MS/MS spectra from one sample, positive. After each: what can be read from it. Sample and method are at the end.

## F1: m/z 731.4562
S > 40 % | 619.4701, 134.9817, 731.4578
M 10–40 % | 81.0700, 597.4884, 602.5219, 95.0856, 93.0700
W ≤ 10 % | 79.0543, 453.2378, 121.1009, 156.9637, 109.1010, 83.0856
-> Low-mass fragments fit 121.1009 C9H13+, 109.1010 C8H13+, 95.0856 C7H11+, 93.0700 C7H9+, 83.0856 C6H11+, 81.0700 C6H9+, 79.0543 C6H7+. Retention time: 6.4 min.

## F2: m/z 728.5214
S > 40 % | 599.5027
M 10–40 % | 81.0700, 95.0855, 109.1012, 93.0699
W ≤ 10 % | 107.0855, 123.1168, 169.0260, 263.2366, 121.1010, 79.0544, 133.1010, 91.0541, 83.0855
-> Likely CCCCCC=CCC=CCCCCCCCC(=O)OCC(COP(=O)(O)OC)OC(=O)CCCCCCCC=CCC=CCCCCC or a close isomer (C40H71O8P, [M+NH4]+). Class: Glycerophospholipids. Retention time: 6.8 min.
Peak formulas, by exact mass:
- m/z 79.0544 C6H7+
- m/z 81.0700 C6H9+
- m/z 83.0855 C6H11+
- m/z 91.0541 C7H7+
- m/z 93.0699 C7H9+
- m/z 95.0855 C7H11+
- m/z 107.0855 C8H11+
- m/z 109.1012 C8H13+
- m/z 121.1010 C9H13+
- m/z 123.1168 C9H15+
- m/z 133.1010 C10H13+
- m/z 169.0260 C4H10O5P+
- m/z 263.2366 C18H31O+
- m/z 599.5027 C39H67O4+
Possible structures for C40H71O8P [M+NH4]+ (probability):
- CCCCCC=CCC=CCCCCCCCC(=O)OCC(COP(=O)(O)OC)OC(=O)CCCCCCCC=CCC=CCCCCC 74%
- CCC=CCC=CCC=CCCCCCCCCCC(=O)OC(COC(=O)CCCCCCCC=CCCCCCC)COP(=O)(O)OC 3%
- something else 23%

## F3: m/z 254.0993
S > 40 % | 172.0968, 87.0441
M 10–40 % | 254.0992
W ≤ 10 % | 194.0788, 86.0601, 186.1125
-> Tentatively 2-[acetyl(2-acetyloxyethyl)amino]ethyl acetate, CC(=O)OCCN(CCOC(C)=O)C(C)=O (C10H17NO5, [M+Na]+). Class: Carboxylic acids and derivatives. Retention time: 6.7 min.
Peak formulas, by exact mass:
- m/z 87.0441 C4H7O2+
- m/z 172.0968 C8H14NO3+
- m/z 194.0788 C8H13NNaO3+
- m/z 254.0992 C10H17NNaO5+ (precursor)
Possible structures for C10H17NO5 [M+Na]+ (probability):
- 2-[acetyl(2-acetyloxyethyl)amino]ethyl acetate, CC(=O)OCCN(CCOC(C)=O)C(C)=O 65%
- something else 35%

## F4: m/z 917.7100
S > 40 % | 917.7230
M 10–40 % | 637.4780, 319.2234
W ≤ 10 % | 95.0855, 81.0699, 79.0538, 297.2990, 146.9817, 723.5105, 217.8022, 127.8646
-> Low-mass fragments fit 95.0855 C7H11+, 81.0699 C6H9+, 79.0538 C6H7+. Retention time: 6.6 min.

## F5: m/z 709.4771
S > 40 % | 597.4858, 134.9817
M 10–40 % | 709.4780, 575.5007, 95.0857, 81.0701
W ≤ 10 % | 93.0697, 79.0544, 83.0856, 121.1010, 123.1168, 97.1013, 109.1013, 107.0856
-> Ion C38H71NaO8P+, likely [M+Na]+ of C38H71O8P; structure open. Class: Glycerophospholipids. Retention time: 6.6 min.
Peak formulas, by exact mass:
- m/z 79.0544 C6H7+
- m/z 81.0701 C6H9+
- m/z 93.0697 C7H9+
- m/z 95.0857 C7H11+
- m/z 134.9817 CH5NaO4P+
- m/z 709.4780 C38H71NaO8P+ (precursor)
Possible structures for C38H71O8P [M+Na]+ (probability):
- CCCCCC=CCC=CCCCCCCCC(=O)OC(COC(=O)CCCCCCCCCCCCCCC)COP(=O)(O)OC 30%
- CCCCCC=CCC=CCCCCCCCC(=O)OCC(COP(=O)(O)OC)OC(=O)CCCCCCCCCCCCCCC (in silico) 5%
- CCCCCCC=CCC=CCCCCCCCC(=O)OC(COC(=O)CCCCCCCCCCCCCC)COP(=O)(O)OC 4%
- CCCCCC=CCC=CCCCCCCCCCC(=O)OC(COC(=O)CCCCCCCCCCCCC)COP(=O)(O)OC 3%
- something else 58%

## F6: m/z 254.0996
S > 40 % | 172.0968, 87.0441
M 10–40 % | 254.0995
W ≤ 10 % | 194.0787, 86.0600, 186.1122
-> Tentatively 2-[acetyl(2-acetyloxyethyl)amino]ethyl acetate, CC(=O)OCCN(CCOC(C)=O)C(C)=O (C10H17NO5, [M+Na]+). Class: Carboxylic acids and derivatives. Retention time: 6.4 min.
Peak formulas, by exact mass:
- m/z 87.0441 C4H7O2+
- m/z 172.0968 C8H14NO3+
- m/z 194.0787 C8H13NNaO3+
- m/z 254.0995 C10H17NNaO5+ (precursor)
Possible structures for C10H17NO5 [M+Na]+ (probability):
- 2-[acetyl(2-acetyloxyethyl)amino]ethyl acetate, CC(=O)OCCN(CCOC(C)=O)C(C)=O 65%
- something else 35%

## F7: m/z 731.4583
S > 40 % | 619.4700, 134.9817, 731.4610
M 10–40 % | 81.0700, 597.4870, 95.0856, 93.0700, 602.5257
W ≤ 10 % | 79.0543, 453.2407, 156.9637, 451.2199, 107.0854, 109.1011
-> Ion C40H69NaO8P+, likely [M+Na]+ of C40H69O8P; structure open. Class: Glycerophospholipids. Retention time: 6.6 min.
Peak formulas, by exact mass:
- m/z 79.0543 C6H7+
- m/z 81.0700 C6H9+
- m/z 93.0700 C7H9+
- m/z 95.0856 C7H11+
- m/z 107.0854 C8H11+
- m/z 109.1011 C8H13+
- m/z 134.9817 CH5NaO4P+
- m/z 451.2199 C22H37NaO6P+
- m/z 453.2407 C24H38O6P+
- m/z 731.4610 C40H69NaO8P+ (precursor)
Possible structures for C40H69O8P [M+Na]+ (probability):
- CCC=CCC=CCC=CCCCCCCCC(=O)OC(COC(=O)CCCCCCCC=CCC=CCCCCC)COP(=O)(O)OC 30%
- CCC=CCC=CCC=CCCCCCCCCCC(=O)OC(COC(=O)CCCCCCCC=CCC=CCCC)COP(=O)(O)OC 7%
- something else 63%

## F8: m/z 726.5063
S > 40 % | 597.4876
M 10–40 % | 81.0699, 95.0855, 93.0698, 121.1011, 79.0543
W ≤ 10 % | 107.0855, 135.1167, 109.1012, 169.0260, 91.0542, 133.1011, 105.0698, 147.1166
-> Tentatively CCC=CCC=CCC=CCCCCCCCC(=O)OC(COC(=O)CCCCCCCC=CCC=CCCCCC)COP(=O)(O)OC or a related isomer (C40H69O8P, [M+NH4]+). Class: Glycerophospholipids. Retention time: 6.3 min.
Peak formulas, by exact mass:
- m/z 79.0543 C6H7+
- m/z 81.0699 C6H9+
- m/z 91.0542 C7H7+
- m/z 93.0698 C7H9+
- m/z 95.0855 C7H11+
- m/z 105.0698 C8H9+
- m/z 107.0855 C8H11+
- m/z 109.1012 C8H13+
- m/z 121.1011 C9H13+
- m/z 133.1011 C10H13+
- m/z 135.1167 C10H15+
- m/z 147.1166 C11H15+
- m/z 169.0260 C4H10O5P+
Possible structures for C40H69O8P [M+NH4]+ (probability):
- CCC=CCC=CCC=CCCCCCCCC(=O)OC(COC(=O)CCCCCCCC=CCC=CCCCCC)COP(=O)(O)OC 66%
- CCC=CCC=CCC=CCCCCCCCCCC(=O)OC(COC(=O)CCCCCCCC=CCC=CCCC)COP(=O)(O)OC 4%
- something else 30%

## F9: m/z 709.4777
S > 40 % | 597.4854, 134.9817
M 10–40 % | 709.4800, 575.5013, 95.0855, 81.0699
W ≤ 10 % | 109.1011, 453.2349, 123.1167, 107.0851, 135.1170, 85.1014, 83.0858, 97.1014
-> Ion C38H71NaO8P+, likely [M+Na]+ of C38H71O8P; structure open. Class: Glycerophospholipids. Retention time: 6.7 min.
Peak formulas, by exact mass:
- m/z 81.0699 C6H9+
- m/z 95.0855 C7H11+
- m/z 109.1011 C8H13+
- m/z 134.9817 CH5NaO4P+
- m/z 453.2349 C22H39NaO6P+
- m/z 709.4800 C38H71NaO8P+ (precursor)
Possible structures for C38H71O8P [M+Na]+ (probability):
- CCCCCC=CCC=CCCCCCCCC(=O)OC(COC(=O)CCCCCCCCCCCCCCC)COP(=O)(O)OC 30%
- CCCCCC=CCC=CCCCCCCCC(=O)OCC(COP(=O)(O)OC)OC(=O)CCCCCCCCCCCCCCC (in silico) 5%
- CCCCCCC=CCC=CCCCCCCCC(=O)OC(COC(=O)CCCCCCCCCCCCCC)COP(=O)(O)OC 4%
- CCCCCC=CCC=CCCCCCCCCCC(=O)OC(COC(=O)CCCCCCCCCCCCC)COP(=O)(O)OC 3%
- something else 58%

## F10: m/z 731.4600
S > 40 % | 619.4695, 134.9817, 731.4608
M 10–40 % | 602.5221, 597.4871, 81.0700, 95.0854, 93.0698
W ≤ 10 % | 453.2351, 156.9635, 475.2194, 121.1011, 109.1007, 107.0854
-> Ion C40H69NaO8P+, likely [M+Na]+ of C40H69O8P; structure open. Class: Glycerophospholipids. Retention time: 6.3 min.
Peak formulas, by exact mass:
- m/z 81.0700 C6H9+
- m/z 93.0698 C7H9+
- m/z 95.0854 C7H11+
- m/z 107.0854 C8H11+
- m/z 109.1007 C8H13+
- m/z 121.1011 C9H13+
- m/z 134.9817 CH5NaO4P+
- m/z 453.2351 C22H39NaO6P+
- m/z 475.2194 C24H37NaO6P+
- m/z 731.4608 C40H69NaO8P+ (precursor)
Possible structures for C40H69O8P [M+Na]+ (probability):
- CCC=CCC=CCC=CCCCCCCCC(=O)OC(COC(=O)CCCCCCCC=CCC=CCCCCC)COP(=O)(O)OC 30%
- CCC=CCC=CCC=CCCCCCCCCCC(=O)OC(COC(=O)CCCCCCCC=CCC=CCCC)COP(=O)(O)OC 7%
- something else 63%

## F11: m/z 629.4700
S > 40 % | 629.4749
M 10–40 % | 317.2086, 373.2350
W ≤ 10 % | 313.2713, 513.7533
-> Best ion formula, uncertain: C37H66NaO6+. Retention time: 6.6 min.
Peak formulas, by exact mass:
- m/z 317.2086 C18H30NaO3+
- m/z 373.2350 C21H34NaO4+
- m/z 629.4749 C37H66NaO6+ (precursor)

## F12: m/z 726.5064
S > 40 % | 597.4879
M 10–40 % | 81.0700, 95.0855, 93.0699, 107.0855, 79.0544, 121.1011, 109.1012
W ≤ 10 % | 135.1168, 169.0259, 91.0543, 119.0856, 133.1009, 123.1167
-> Tentatively CCC=CCC=CCC=CCCCCCCCC(=O)OC(COC(=O)CCCCCCCC=CCC=CCCCCC)COP(=O)(O)OC or a related isomer (C40H69O8P, [M+NH4]+). Class: Glycerophospholipids. Retention time: 6.5 min.
Peak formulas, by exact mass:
- m/z 79.0544 C6H7+
- m/z 81.0700 C6H9+
- m/z 91.0543 C7H7+
- m/z 93.0699 C7H9+
- m/z 95.0855 C7H11+
- m/z 107.0855 C8H11+
- m/z 109.1012 C8H13+
- m/z 119.0856 C9H11+
- m/z 121.1011 C9H13+
- m/z 123.1167 C9H15+
- m/z 133.1009 C10H13+
- m/z 135.1168 C10H15+
- m/z 169.0259 C4H10O5P+
Possible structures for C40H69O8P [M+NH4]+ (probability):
- CCC=CCC=CCC=CCCCCCCCC(=O)OC(COC(=O)CCCCCCCC=CCC=CCCCCC)COP(=O)(O)OC 66%
- CCC=CCC=CCC=CCCCCCCCCCC(=O)OC(COC(=O)CCCCCCCC=CCC=CCCC)COP(=O)(O)OC 4%
- something else 30%

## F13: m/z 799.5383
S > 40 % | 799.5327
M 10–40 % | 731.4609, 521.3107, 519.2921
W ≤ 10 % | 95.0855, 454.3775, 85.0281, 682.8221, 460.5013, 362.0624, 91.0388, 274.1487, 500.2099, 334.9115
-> Low-mass fragments fit 95.0855 C7H11+, 91.0388 C3H7O3+, 85.0281 C4H5O2+. Retention time: 6.4 min.

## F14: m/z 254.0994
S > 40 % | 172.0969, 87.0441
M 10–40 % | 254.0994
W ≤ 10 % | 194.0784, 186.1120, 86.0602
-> Tentatively 2-[acetyl(2-acetyloxyethyl)amino]ethyl acetate, CC(=O)OCCN(CCOC(C)=O)C(C)=O (C10H17NO5, [M+Na]+). Class: Carboxylic acids and derivatives. Retention time: 6.6 min.
Peak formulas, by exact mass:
- m/z 87.0441 C4H7O2+
- m/z 172.0969 C8H14NO3+
- m/z 194.0784 C8H13NNaO3+
- m/z 254.0994 C10H17NNaO5+ (precursor)
Possible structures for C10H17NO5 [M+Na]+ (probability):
- 2-[acetyl(2-acetyloxyethyl)amino]ethyl acetate, CC(=O)OCCN(CCOC(C)=O)C(C)=O 65%
- something else 35%

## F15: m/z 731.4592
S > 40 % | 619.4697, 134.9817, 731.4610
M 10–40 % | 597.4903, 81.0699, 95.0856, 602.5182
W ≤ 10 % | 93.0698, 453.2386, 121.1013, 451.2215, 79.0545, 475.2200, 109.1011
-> Ion C40H69NaO8P+, likely [M+Na]+ of C40H69O8P; structure open. Retention time: 6.7 min.

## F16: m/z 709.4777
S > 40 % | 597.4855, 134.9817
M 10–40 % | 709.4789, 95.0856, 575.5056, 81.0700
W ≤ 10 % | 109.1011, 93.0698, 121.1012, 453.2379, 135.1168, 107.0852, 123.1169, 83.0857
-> Ion C38H71NaO8P+, likely [M+Na]+ of C38H71O8P; structure open. Class: Glycerophospholipids. Retention time: 6.4 min.
Peak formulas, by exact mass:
- m/z 81.0700 C6H9+
- m/z 93.0698 C7H9+
- m/z 95.0856 C7H11+
- m/z 109.1011 C8H13+
- m/z 134.9817 CH5NaO4P+
- m/z 575.5056 C37H67O4+
- m/z 709.4789 C38H71NaO8P+ (precursor)
Possible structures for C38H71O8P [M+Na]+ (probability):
- CCCCCC=CCC=CCCCCCCCC(=O)OC(COC(=O)CCCCCCCCCCCCCCC)COP(=O)(O)OC 30%
- CCCCCC=CCC=CCCCCCCCC(=O)OCC(COP(=O)(O)OC)OC(=O)CCCCCCCCCCCCCCC (in silico) 5%
- CCCCCCC=CCC=CCCCCCCCC(=O)OC(COC(=O)CCCCCCCCCCCCCC)COP(=O)(O)OC 4%
- CCCCCC=CCC=CCCCCCCCCCC(=O)OC(COC(=O)CCCCCCCCCCCCC)COP(=O)(O)OC 3%
- something else 58%

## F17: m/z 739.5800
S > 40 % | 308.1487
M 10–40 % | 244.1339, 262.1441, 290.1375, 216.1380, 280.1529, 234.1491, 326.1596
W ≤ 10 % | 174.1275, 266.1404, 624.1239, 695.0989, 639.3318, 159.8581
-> Ranked ion formulas (unconfirmed): C42H79N2O8+ 0.19. Retention time: 6.6 min.

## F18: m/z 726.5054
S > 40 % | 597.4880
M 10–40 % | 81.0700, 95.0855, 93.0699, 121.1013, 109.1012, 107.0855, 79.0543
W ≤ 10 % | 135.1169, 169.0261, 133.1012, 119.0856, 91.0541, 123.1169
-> Tentatively CCC=CCC=CCC=CCCCCCCCC(=O)OC(COC(=O)CCCCCCCC=CCC=CCCCCC)COP(=O)(O)OC or a related isomer (C40H69O8P, [M+NH4]+). Class: Glycerophospholipids. Retention time: 6.4 min.
Peak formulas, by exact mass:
- m/z 79.0543 C6H7+
- m/z 81.0700 C6H9+
- m/z 91.0541 C7H7+
- m/z 93.0699 C7H9+
- m/z 95.0855 C7H11+
- m/z 107.0855 C8H11+
- m/z 109.1012 C8H13+
- m/z 119.0856 C9H11+
- m/z 121.1013 C9H13+
- m/z 123.1169 C9H15+
- m/z 133.1012 C10H13+
- m/z 135.1169 C10H15+
- m/z 169.0261 C4H10O5P+
Possible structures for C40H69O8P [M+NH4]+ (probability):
- CCC=CCC=CCC=CCCCCCCCC(=O)OC(COC(=O)CCCCCCCC=CCC=CCCCCC)COP(=O)(O)OC 66%
- CCC=CCC=CCC=CCCCCCCCCCC(=O)OC(COC(=O)CCCCCCCC=CCC=CCCC)COP(=O)(O)OC 4%
- something else 30%

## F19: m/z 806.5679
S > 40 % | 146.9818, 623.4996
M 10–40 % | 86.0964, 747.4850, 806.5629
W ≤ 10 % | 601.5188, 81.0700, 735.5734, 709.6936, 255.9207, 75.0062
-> Best ion formula, uncertain: C44H82NNaO8P+. Class: Glycerophospholipids. Retention time: 6.6 min.
Peak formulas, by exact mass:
- m/z 81.0700 C6H9+
- m/z 86.0964 C5H12N+
- m/z 146.9818 C2H5NaO4P+
- m/z 806.5629 C44H82NNaO8P+ (precursor)

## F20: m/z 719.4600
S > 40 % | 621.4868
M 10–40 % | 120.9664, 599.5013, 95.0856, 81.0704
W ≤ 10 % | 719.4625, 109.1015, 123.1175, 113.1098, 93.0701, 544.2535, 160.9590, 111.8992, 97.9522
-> Best ion formula, uncertain: C39H69NaO8P+. Retention time: 6.3 min.
Peak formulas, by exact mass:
- m/z 81.0704 C6H9+
- m/z 93.0701 C7H9+
- m/z 95.0856 C7H11+
- m/z 109.1015 C8H13+
- m/z 123.1175 C9H15+
- m/z 599.5013 C37H68NaO4+
- m/z 621.4868 C39H66NaO4+
- m/z 719.4625 C39H69NaO8P+ (precursor)

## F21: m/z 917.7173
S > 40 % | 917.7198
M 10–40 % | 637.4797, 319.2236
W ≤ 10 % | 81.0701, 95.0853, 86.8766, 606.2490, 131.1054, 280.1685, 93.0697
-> Best ion formula, uncertain: C57H98NaO7+. Retention time: 6.8 min.
Peak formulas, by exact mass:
- m/z 81.0701 C6H9+
- m/z 93.0697 C7H9+
- m/z 95.0853 C7H11+
- m/z 280.1685 C16H24O4+•
- m/z 319.2236 C18H32NaO3+
- m/z 917.7198 C57H98NaO7+ (precursor)

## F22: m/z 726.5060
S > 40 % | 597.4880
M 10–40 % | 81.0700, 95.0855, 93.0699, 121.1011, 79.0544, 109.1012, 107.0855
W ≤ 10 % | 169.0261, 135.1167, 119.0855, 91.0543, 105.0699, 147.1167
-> Tentatively CCC=CCC=CCC=CCCCCCCCC(=O)OC(COC(=O)CCCCCCCC=CCC=CCCCCC)COP(=O)(O)OC or a related isomer (C40H69O8P, [M+NH4]+). Class: Glycerophospholipids. Retention time: 6.7 min.
Peak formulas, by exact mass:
- m/z 79.0544 C6H7+
- m/z 81.0700 C6H9+
- m/z 91.0543 C7H7+
- m/z 93.0699 C7H9+
- m/z 95.0855 C7H11+
- m/z 105.0699 C8H9+
- m/z 107.0855 C8H11+
- m/z 109.1012 C8H13+
- m/z 119.0855 C9H11+
- m/z 121.1011 C9H13+
- m/z 135.1167 C10H15+
- m/z 147.1167 C11H15+
- m/z 169.0261 C4H10O5P+
Possible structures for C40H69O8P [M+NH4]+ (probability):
- CCC=CCC=CCC=CCCCCCCCC(=O)OC(COC(=O)CCCCCCCC=CCC=CCCCCC)COP(=O)(O)OC 66%
- CCC=CCC=CCC=CCCCCCCCCCC(=O)OC(COC(=O)CCCCCCCC=CCC=CCCC)COP(=O)(O)OC 4%
- something else 30%

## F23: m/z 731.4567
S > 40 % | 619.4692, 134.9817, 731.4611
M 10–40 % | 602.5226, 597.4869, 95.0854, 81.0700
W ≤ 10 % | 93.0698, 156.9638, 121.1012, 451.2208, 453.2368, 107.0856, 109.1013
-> Low-mass fragments fit 121.1012 C9H13+, 109.1013 C8H13+, 107.0856 C8H11+, 95.0854 C7H11+, 93.0698 C7H9+, 81.0700 C6H9+. Retention time: 6.3 min.

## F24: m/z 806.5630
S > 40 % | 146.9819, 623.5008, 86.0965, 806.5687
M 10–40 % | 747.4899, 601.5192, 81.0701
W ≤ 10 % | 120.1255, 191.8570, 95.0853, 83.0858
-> Best ion formula, uncertain: C44H82NNaO8P+. Class: Glycerophospholipids. Retention time: 6.5 min.
Peak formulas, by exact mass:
- m/z 81.0701 C6H9+
- m/z 83.0858 C6H11+
- m/z 86.0965 C5H12N+
- m/z 95.0853 C7H11+
- m/z 146.9819 C2H5NaO4P+
- m/z 747.4899 C41H73NaO8P+
- m/z 806.5687 C44H82NNaO8P+ (precursor)

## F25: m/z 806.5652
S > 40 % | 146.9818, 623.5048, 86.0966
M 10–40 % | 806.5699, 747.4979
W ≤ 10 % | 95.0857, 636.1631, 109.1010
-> Best ion formula, uncertain: C44H82NNaO8P+. Class: Glycerophospholipids. Retention time: 6.5 min.
Peak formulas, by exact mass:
- m/z 86.0966 C5H12N+
- m/z 95.0857 C7H11+
- m/z 109.1010 C8H13+
- m/z 146.9818 C2H5NaO4P+
- m/z 747.4979 C41H73NaO8P+
- m/z 806.5699 C44H82NNaO8P+ (precursor)

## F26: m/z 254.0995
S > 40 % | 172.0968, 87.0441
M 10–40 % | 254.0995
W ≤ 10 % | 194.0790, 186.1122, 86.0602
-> Tentatively 2-[acetyl(2-acetyloxyethyl)amino]ethyl acetate, CC(=O)OCCN(CCOC(C)=O)C(C)=O (C10H17NO5, [M+Na]+). Class: Carboxylic acids and derivatives. Retention time: 6.8 min.
Peak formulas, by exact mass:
- m/z 87.0441 C4H7O2+
- m/z 172.0968 C8H14NO3+
- m/z 194.0790 C8H13NNaO3+
- m/z 254.0995 C10H17NNaO5+ (precursor)
Possible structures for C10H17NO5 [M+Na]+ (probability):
- 2-[acetyl(2-acetyloxyethyl)amino]ethyl acetate, CC(=O)OCCN(CCOC(C)=O)C(C)=O 65%
- something else 35%

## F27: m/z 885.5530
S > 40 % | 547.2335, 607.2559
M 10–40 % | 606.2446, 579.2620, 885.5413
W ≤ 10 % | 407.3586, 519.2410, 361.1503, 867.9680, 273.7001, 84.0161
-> Tentatively Pheophytin-b, C=Cc1c(C)c2cc3nc(c4c5[nH]c(cc6nc(cc1[nH]2)C(C=O)=C6CC)c(C)c5C(=O)C4C(=O)OC)C(CCC(=O)OCC=C(C)CCCC(C)CCCC(C)CCCC(C)C)C3C or a related isomer (C55H72N4O6, [M+H]+). Class: Tetrapyrroles and derivatives. Retention time: 6.4 min.
Peak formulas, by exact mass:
- m/z 361.1503 C17H21N4O5+
- m/z 407.3586 C20H47N4O4+
- m/z 519.2410 C32H31N4O3+
- m/z 547.2335 C33H31N4O4+
- m/z 579.2620 C34H35N4O5+
- m/z 606.2446 C35H34N4O6+•
- m/z 607.2559 C35H35N4O6+
Possible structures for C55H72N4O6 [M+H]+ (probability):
- Pheophytin-b, C=Cc1c(C)c2cc3nc(c4c5[nH]c(cc6nc(cc1[nH]2)C(C=O)=C6CC)c(C)c5C(=O)C4C(=O)OC)C(CCC(=O)OCC=C(C)CCCC(C)CCCC(C)CCCC(C)C)C3C 54%
- something else 46%

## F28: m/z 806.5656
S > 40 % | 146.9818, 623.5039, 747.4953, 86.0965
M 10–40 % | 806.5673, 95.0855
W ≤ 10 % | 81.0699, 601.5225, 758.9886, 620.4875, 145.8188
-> Best ion formula, uncertain: C44H82NNaO8P+. Class: Glycerophospholipids. Retention time: 6.4 min.
Peak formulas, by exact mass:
- m/z 81.0699 C6H9+
- m/z 86.0965 C5H12N+
- m/z 95.0855 C7H11+
- m/z 146.9818 C2H5NaO4P+
- m/z 747.4953 C41H73NaO8P+
- m/z 806.5673 C44H82NNaO8P+ (precursor)

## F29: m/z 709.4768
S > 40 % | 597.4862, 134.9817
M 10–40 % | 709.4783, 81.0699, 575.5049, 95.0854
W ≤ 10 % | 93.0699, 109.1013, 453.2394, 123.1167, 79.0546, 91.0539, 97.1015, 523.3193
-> Ion C38H71NaO8P+, likely [M+Na]+ of C38H71O8P; structure open. Class: Glycerophospholipids. Retention time: 6.3 min.
Peak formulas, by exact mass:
- m/z 81.0699 C6H9+
- m/z 93.0699 C7H9+
- m/z 95.0854 C7H11+
- m/z 109.1013 C8H13+
- m/z 134.9817 CH5NaO4P+
- m/z 575.5049 C37H67O4+
- m/z 709.4783 C38H71NaO8P+ (precursor)
Possible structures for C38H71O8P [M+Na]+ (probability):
- CCCCCC=CCC=CCCCCCCCC(=O)OC(COC(=O)CCCCCCCCCCCCCCC)COP(=O)(O)OC 30%
- CCCCCC=CCC=CCCCCCCCC(=O)OCC(COP(=O)(O)OC)OC(=O)CCCCCCCCCCCCCCC (in silico) 5%
- CCCCCCC=CCC=CCCCCCCCC(=O)OC(COC(=O)CCCCCCCCCCCCCC)COP(=O)(O)OC 4%
- CCCCCC=CCC=CCCCCCCCCCC(=O)OC(COC(=O)CCCCCCCCCCCCC)COP(=O)(O)OC 3%
- something else 58%

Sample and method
Species: Zea mays, Bacillus subtilis
Instrument: Q-Exactive
Preparation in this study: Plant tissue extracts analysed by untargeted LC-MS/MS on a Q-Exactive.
Sample metadata: material: seed; time: time point T3
Dataset: Corn Time Laps II
